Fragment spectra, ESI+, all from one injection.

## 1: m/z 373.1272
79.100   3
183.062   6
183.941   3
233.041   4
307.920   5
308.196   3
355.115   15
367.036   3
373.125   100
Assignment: C18H22NaO7+; most likely C18H22O7 as [M+Na]+. No structure assigned. This ion alone may not settle the call. Observed at 219 s.
Fragment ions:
373.125 C18H22NaO7+ precursor
355.115 C18H20NaO6+ (H2O lost)
183.062 C7H12NaO4+

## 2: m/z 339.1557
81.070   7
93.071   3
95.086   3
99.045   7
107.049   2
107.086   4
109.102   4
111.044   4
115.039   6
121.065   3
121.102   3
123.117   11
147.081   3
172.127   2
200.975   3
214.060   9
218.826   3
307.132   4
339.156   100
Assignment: Tentative composition C19H24NaO4+. This ion alone may not settle the call. Observed at 295 s.
Fragment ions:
339.156 C19H24NaO4+ precursor
307.132 C18H20NaO3+ (CH4O lost)
214.060 C11H11NaO3+•
147.081 C10H11O+
123.117 C9H15+
121.102 C9H13+
121.065 C8H9O+
115.039 C5H7O3+
111.044 C6H7O2+
109.102 C8H13+
107.086 C8H11+
107.049 C7H7O+
99.045 C5H7O2+
95.086 C7H11+
93.071 C7H9+
81.070 C6H9+

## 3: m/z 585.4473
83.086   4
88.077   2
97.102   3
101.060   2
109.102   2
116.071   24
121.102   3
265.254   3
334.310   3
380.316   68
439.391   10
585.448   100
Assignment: Ranked ion formulas (unconfirmed): C32H61N2O7+ (84% of fragment height). Precursor loses C6H10O4 to 439.391. Fragments with one fitting formula: 116.071 C5H10NO2+, 83.086 C6H11+. Observed at 303 s.

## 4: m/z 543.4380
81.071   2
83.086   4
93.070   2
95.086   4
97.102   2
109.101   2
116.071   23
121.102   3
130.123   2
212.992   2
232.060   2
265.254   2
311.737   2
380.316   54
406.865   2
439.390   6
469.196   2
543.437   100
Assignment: Ranked ion formulas (unconfirmed): C30H59N2O6+ (80% of fragment height). Fragments with one fitting formula: 121.102 C9H13+, 116.071 C5H10NO2+, 95.086 C7H11+, 83.086 C6H11+. Observed at 304 s.

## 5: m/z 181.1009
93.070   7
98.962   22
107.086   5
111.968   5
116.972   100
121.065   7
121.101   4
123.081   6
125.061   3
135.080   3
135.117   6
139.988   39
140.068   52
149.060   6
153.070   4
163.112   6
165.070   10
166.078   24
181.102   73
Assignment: Tentative composition C14H13+. Possibly formed in the source. Some main peaks are unassigned, so the spectrum may be mixed. Observed at 304 s.

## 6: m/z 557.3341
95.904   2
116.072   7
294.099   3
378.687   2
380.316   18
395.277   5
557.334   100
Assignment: Ranked ion formulas (unconfirmed): C28H50N2O7P+ (78% of fragment height). Fragments with one fitting formula: 116.072 C5H10NO2+. Observed at 305 s.

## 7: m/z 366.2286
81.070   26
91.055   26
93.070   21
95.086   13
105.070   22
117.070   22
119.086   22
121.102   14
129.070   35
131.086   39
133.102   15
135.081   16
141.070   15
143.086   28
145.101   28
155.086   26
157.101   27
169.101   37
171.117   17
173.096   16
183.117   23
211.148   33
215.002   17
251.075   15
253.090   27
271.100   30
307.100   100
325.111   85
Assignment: Composition C20H32NO5+; not identified further. Observed at 321 s.
Fragment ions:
183.117 C14H15+
173.096 C12H13O+
171.117 C13H15+
169.101 C13H13+
157.101 C12H13+
155.086 C12H11+
143.086 C11H11+
141.070 C11H9+
135.081 C9H11O+
133.102 C10H13+
131.086 C10H11+
129.070 C10H9+
121.102 C9H13+
119.086 C9H11+
117.070 C9H9+
105.070 C8H9+
95.086 C7H11+
93.070 C7H9+
91.055 C7H7+
81.070 C6H9+

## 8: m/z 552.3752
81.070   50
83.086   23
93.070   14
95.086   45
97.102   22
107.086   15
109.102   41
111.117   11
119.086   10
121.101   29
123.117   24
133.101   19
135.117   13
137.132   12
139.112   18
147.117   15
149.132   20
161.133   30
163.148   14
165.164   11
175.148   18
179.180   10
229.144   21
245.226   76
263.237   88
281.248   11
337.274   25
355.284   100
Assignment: Tentative composition C28H50N5O6+. This spectrum alone may not be enough to confirm it. Observed at 333 s.
Fragment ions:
337.274 C21H37O3+
281.248 C18H33O2+
245.226 C18H29+
229.144 C12H21O4+
179.180 C13H23+
175.148 C13H19+
165.164 C12H21+
163.148 C12H19+
161.133 C12H17+
149.132 C11H17+
147.117 C11H15+
139.112 C9H15O+
137.132 C10H17+
135.117 C10H15+
133.101 C10H13+
123.117 C9H15+
121.101 C9H13+
119.086 C9H11+
111.117 C8H15+
109.102 C8H13+
107.086 C8H11+
97.102 C7H13+
95.086 C7H11+
93.070 C7H9+
83.086 C6H11+
81.070 C6H9+
Ranked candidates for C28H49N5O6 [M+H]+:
CC(C)CC(N)C(=O)N1CCCC1C(=O)NC(CC(C)C)C(=O)N1CCCC1C(=O)NC(CC(C)C)C(=O)O (0.21)
CCC(C)C(N)C(=O)N1CCCC1C(=O)NC(C(=O)N1CCCC1C(=O)NC(C(=O)O)C(C)CC)C(C)CC (in silico) (0.07)
something else (0.72)

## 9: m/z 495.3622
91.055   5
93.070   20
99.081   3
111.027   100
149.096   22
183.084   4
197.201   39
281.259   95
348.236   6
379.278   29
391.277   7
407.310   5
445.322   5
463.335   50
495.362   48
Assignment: Tentative composition C28H51N2O3S+. Observed at 335 s.
Fragment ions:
495.362 C28H51N2O3S+ precursor
463.335 C27H47N2O2S+ (CH4O lost)
407.310 C24H43N2OS+ (C4H8O2 lost)
379.278 C22H39N2OS+
348.236 C21H34NOS+
281.259 C17H33N2O+
197.201 C12H25N2+
183.084 C10H15OS+
149.096 C10H13O+
111.027 C6H7S+
93.070 C7H9+
91.055 C7H7+

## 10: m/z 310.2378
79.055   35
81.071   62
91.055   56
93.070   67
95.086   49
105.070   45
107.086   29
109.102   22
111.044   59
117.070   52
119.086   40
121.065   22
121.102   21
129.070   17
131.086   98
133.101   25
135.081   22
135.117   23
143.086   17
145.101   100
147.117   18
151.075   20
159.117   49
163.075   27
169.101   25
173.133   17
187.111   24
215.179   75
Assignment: C18H32NO3+; most likely C18H28O3 as [M+NH4]+. No structure assigned. Observed at 359 s.
Fragment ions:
215.179 C16H23+ (C2H9NO3 lost)
169.101 C13H13+
163.075 C10H11O2+
159.117 C12H15+
151.075 C9H11O2+
147.117 C11H15+
145.101 C11H13+
143.086 C11H11+
135.117 C10H15+
135.081 C9H11O+
133.101 C10H13+
131.086 C10H11+
129.070 C10H9+
121.102 C9H13+
121.065 C8H9O+
119.086 C9H11+
117.070 C9H9+
111.044 C6H7O2+
109.102 C8H13+
107.086 C8H11+
105.070 C8H9+
95.086 C7H11+
93.070 C7H9+
91.055 C7H7+
81.071 C6H9+
79.055 C6H7+

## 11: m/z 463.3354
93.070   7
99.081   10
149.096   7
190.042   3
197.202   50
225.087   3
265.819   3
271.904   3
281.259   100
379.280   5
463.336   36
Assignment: Fragments with one fitting formula: 99.081 C6H11O+, 93.070 C7H9+. Observed at 389 s.

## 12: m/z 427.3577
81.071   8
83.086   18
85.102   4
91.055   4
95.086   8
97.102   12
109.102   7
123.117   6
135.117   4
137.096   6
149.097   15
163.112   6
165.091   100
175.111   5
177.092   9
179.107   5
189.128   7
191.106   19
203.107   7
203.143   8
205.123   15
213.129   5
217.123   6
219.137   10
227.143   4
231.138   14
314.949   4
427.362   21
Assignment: Tentatively CC(C)=CCCC(C)=CCCC(C)CCCC1(C)CCc2c(C)c(O)c(C)c(C)c2O1 or a related isomer (C29H46O2, [M+H]+). Observed at 564 s.
Fragment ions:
427.362 C29H47O2+ precursor
231.138 C15H19O2+
227.143 C16H19O+
217.123 C14H17O2+
213.129 C15H17O+
205.123 C13H17O2+
203.143 C14H19O+
203.107 C13H15O2+
189.128 C13H17O+
179.107 C11H15O2+
177.092 C11H13O2+
165.091 C10H13O2+
163.112 C11H15O+
149.097 C10H13O+
137.096 C9H13O+
135.117 C10H15+
123.117 C9H15+
109.102 C8H13+
97.102 C7H13+
95.086 C7H11+
85.102 C6H13+
83.086 C6H11+
81.071 C6H9+
Ranked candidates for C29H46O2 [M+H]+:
CC(C)=CCCC(C)=CCCC(C)CCCC1(C)CCc2c(C)c(O)c(C)c(C)c2O1 (0.33)
something else (0.67)

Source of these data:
Organism or sample type: Stachytarpheta cayennensis
Acquired on: Q Exactive
Extract: methanol-water (4:1)
Method: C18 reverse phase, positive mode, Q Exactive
Latitude and longitude as deposited: 21.64 N, 158.07 W
Material: plant
Dataset: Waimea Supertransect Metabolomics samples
